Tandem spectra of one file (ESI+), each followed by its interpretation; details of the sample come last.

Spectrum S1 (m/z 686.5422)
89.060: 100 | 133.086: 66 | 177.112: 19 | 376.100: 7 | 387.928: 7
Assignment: Fragments: 177.112 C8H17O4+, 133.086 C6H13O3+, 89.060 C4H9O2+. Tentatively CCCCCCCCCCCCCCCOCCOCCOCCOCCOCCOCCOCCOCCOCCOCCO or a related isomer (C35H72O11, [M+NH4]+). (p = 0.51). tR 11.6 min.
Structure candidates for C35H72O11 [M+NH4]+, most likely first: 23% CCCCCCCCCCCCCCCOCCOCCOCCOCCOCCOCCOCCOCCOCCOCCO; 4% CCCCCCCCOCCOCCOCCOCCOCCOCCOCCOCCOCCOCCOCCCCCCC; 73% none of these

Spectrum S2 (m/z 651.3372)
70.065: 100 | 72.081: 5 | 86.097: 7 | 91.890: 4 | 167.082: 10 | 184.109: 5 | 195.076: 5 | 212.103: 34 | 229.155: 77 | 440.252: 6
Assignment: Small ions: 167.082 C8H11N2O2+, 86.097 C5H12N+, 72.081 C4H10N+, 70.065 C4H8N+. No formula scored well. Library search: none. tR 6.6 min.

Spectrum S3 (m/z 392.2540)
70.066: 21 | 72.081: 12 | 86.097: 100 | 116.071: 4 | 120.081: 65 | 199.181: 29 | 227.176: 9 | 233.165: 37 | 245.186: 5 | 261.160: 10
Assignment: Tentatively Leu-Phe-Ile, CCC(C)C(NC(=O)C(Cc1ccccc1)NC(=O)C(N)CC(C)C)C(=O)O or a related isomer (C21H33N3O4, [M+H]+). Likely class: Polypeptides. (p = 0.53). tR 5.4 min.
Structure candidates for C21H33N3O4 [M+H]+, most likely first: 9% Ile-Phe-Ile, CCC(C)C(N)C(=O)NC(Cc1ccccc1)C(=O)NC(C(=O)O)C(C)CC; 7% Leu-Phe-Ile, CCC(C)C(NC(=O)C(Cc1ccccc1)NC(=O)C(N)CC(C)C)C(=O)O; 5% Leu-Phe-Leu, CC(C)CC(N)C(=O)NC(Cc1ccccc1)C(=O)NC(CC(C)C)C(=O)O; 3% Ile-Phe-Leu, CCC(C)C(N)C(=O)NC(Cc1ccccc1)C(=O)NC(CC(C)C)C(=O)O; 76% none of these

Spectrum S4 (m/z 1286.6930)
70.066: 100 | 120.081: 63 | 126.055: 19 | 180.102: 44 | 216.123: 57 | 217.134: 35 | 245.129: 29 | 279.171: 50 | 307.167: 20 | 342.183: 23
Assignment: Small ions: 126.055 C6H8NO2+, 120.081 C8H10N+, 70.066 C4H8N+. No formula scored well. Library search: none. tR 6.2 min.

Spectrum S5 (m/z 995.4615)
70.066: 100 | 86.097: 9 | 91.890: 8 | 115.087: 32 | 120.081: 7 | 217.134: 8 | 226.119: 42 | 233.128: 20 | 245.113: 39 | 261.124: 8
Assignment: Small ions: 120.081 C8H10N+, 115.087 C5H11N2O+, 86.097 C5H12N+, 70.066 C4H8N+. No formula scored well. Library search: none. tR 6.3 min.

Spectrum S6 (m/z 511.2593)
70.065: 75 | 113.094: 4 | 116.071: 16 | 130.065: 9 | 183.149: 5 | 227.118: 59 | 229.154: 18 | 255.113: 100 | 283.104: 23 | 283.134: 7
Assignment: Small ions: 130.065 C9H8N+, 116.071 C5H10NO2+, 70.065 C4H8N+. Tentative formulas, best first: C24H39N4O6S+ (score 0.22, explains 87%). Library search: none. tR 7.6 min.

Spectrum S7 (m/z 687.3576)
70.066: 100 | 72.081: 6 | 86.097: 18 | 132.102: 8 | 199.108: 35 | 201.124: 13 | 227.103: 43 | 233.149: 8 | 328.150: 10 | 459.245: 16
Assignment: Fragments: 227.103 C10H15N2O4+, 70.066 C4H8N+. Ion C30H51N6O12+, likely [M+H]+ of C30H50N6O12; structure open. (p = 0.75). tR 4.9 min.
Structure candidates for C30H50N6O12 [M+H]+, most likely first: 5% CC(C)CC(N)C(=O)NC(CC(=O)O)C(=O)N1CCCC1C(=O)NC(CCC(=O)O)C(=O)NC(CC(C)C)C(=O)NC(C(=O)O)C(C)O (in silico); 5% CCCC(NC(=O)C1CCCN1C(=O)CCC(N)C(=O)O)C(=O)NC(C(=O)NC(C(=O)NC(CCC(=O)O)C(=O)O)C(C)CC)C(C)O (in silico); 3% CCC(C)C(NC(=O)C1CCCN1C(=O)CCC(N)C(=O)O)C(=O)NC(CC(=O)O)C(=O)NC(C(=O)NC(CC(C)C)C(=O)O)C(C)O (in silico); 87% none of these

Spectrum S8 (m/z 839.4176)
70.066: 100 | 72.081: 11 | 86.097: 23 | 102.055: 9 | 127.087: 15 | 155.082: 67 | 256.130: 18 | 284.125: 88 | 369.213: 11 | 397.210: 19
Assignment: Small ions: 155.082 C7H11N2O2+, 127.087 C6H11N2O+, 102.055 C4H8NO2+, 86.097 C5H12N+, 72.081 C4H10N+, 70.066 C4H8N+. No formula scored well. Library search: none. tR 5.8 min.

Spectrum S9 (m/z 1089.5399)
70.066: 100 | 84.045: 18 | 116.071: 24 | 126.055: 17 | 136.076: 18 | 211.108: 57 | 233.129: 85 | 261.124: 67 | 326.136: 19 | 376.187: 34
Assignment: Small ions: 136.076 C8H10NO+, 126.055 C6H8NO2+, 116.071 C5H10NO2+, 84.045 C4H6NO+, 70.066 C4H8N+. No formula scored well. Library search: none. tR 7.4 min.

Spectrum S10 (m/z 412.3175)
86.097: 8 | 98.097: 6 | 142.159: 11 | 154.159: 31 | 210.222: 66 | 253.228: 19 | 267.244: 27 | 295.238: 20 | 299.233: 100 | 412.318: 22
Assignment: Best ion formula, uncertain: C22H42N3O4+. (p = 0.59). tR 9.0 min.

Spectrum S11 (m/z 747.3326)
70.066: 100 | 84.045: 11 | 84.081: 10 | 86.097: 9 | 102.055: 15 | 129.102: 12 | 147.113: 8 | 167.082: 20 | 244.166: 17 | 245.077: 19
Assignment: Small ions: 167.082 C8H11N2O2+, 147.113 C6H15N2O2+, 129.102 C6H13N2O+, 102.055 C4H8NO2+, 86.097 C5H12N+, 84.081 C5H10N+, 84.045 C4H6NO+, 70.066 C4H8N+. No formula scored well. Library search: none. tR 5.5 min.

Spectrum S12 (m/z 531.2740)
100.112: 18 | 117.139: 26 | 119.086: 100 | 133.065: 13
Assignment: Small ions: 119.086 C9H11+, 117.139 C6H17N2+, 100.112 C6H14N+. Tentative formulas, best first: C25H43N2O8S+ (score 0.65, explains 94%). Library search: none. tR 10.3 min.

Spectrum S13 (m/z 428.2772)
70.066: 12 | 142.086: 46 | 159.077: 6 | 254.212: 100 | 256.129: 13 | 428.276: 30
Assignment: Small ions: 159.077 C6H11N2O3+, 142.086 C7H12NO2+, 70.066 C4H8N+. Tentative formulas, best first: C21H38N3O6+ (score 0.13, explains 100%). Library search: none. tR 6.5 min.

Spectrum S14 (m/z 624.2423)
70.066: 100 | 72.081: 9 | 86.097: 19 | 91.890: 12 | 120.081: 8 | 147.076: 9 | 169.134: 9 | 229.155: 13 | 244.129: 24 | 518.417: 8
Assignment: Small ions: 169.134 C9H17N2O+, 120.081 C8H10N+, 86.097 C5H12N+, 72.081 C4H10N+, 70.066 C4H8N+. No formula scored well. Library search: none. tR 6.6 min.

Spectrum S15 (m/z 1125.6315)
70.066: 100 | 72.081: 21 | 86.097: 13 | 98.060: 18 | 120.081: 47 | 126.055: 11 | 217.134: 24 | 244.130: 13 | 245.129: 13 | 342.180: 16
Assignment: Small ions: 126.055 C6H8NO2+, 120.081 C8H10N+, 98.060 C5H8NO+, 86.097 C5H12N+, 72.081 C4H10N+, 70.066 C4H8N+. No formula scored well. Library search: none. tR 6.4 min.

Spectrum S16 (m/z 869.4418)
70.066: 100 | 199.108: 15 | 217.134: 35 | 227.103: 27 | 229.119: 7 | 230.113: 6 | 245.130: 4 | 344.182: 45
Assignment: Fragment formulas: 230.113 C9H16N3O4+, 217.134 C13H17N2O+, 199.108 C9H15N2O3+, 70.066 C4H8N+. Ion C42H61N8O12+, likely [M+H]+ of C42H60N8O12; structure open. (p = 0.74). tR 6.8 min.

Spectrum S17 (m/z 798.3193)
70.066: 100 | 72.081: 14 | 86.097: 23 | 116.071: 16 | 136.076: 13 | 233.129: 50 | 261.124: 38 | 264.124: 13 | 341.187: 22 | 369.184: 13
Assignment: Small ions: 136.076 C8H10NO+, 116.071 C5H10NO2+, 86.097 C5H12N+, 72.081 C4H10N+, 70.066 C4H8N+. No formula scored well. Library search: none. tR 5.2 min.

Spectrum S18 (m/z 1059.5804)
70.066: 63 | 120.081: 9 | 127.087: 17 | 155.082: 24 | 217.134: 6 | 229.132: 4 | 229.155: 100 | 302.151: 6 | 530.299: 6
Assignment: Small ions: 155.082 C7H11N2O2+, 127.087 C6H11N2O+, 120.081 C8H10N+, 70.066 C4H8N+. No formula scored well. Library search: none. tR 5.4 min.

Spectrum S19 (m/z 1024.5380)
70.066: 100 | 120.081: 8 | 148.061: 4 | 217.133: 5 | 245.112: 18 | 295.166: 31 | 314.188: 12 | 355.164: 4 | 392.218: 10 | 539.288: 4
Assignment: Small ions: 120.081 C8H10N+, 70.066 C4H8N+. No formula scored well. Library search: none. tR 9.1 min.

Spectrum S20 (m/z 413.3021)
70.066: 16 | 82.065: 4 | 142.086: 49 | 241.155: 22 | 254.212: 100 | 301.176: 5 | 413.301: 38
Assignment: Small ions: 142.086 C7H12NO2+, 70.066 C4H8N+. Tentative formulas, best first: C22H41N2O5+ (score 0.90, explains 97%). The first would be C22H40N2O5 as [M+H]+. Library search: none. tR 8.3 min.

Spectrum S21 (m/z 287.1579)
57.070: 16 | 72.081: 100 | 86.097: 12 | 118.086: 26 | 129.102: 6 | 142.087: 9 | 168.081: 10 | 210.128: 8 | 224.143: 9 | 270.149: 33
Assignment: Small ions: 129.102 C6H13N2O+, 118.086 C5H12NO2+, 86.097 C5H12N+, 72.081 C4H10N+, 57.070 C4H9+. No formula scored well. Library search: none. tR 6.6 min.

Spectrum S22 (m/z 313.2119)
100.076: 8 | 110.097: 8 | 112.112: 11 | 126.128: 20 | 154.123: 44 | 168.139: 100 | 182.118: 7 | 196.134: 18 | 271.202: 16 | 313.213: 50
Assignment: Mass differences fit C2H2O to 271.202. Best ion formula, uncertain: C16H29N2O4+. (p = 0.66). tR 7.5 min.

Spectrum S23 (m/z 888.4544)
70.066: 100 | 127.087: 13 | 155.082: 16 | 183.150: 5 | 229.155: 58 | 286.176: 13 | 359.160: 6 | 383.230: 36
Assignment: Small ions: 155.082 C7H11N2O2+, 127.087 C6H11N2O+, 70.066 C4H8N+. No formula scored well. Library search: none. tR 8.9 min.

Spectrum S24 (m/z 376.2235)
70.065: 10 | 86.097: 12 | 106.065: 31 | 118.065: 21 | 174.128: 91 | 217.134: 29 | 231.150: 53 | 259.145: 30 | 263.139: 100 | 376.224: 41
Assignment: Best ion formula, uncertain: C20H30N3O4+. Likely class: Carboxylic acids and derivatives. (p = 0.88). tR 6.8 min.

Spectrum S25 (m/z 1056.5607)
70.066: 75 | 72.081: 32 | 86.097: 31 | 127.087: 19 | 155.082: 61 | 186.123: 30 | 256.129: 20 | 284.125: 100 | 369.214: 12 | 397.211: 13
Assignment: Main product ions: 284.125 C12H18N3O5+, 186.123 C8H16N3O2+, 155.082 C7H11N2O2+, 86.097 C5H12N+, 72.081 C4H10N+, 70.066 C4H8N+. Best ion formula, uncertain: C46H78N11O17+. (p = 0.60). tR 5.6 min.

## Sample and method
Organism: Bacteroides thetaiotaomicron
Acquired on: Q Exactive
Preparation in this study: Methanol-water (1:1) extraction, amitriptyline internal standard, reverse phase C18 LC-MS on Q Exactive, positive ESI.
Run details: strain: VPI-5482; medium: diluted BHI; time: 6 h; material: culture supernatant; extract: methanol-water (1:1); dose: 10 uL; treatment: none (BHI only); setting: anaerobic; method: C18 reverse phase, positive ESI, Q Exactive
Dataset: Bacteroides thetaiotaomicron
Tags: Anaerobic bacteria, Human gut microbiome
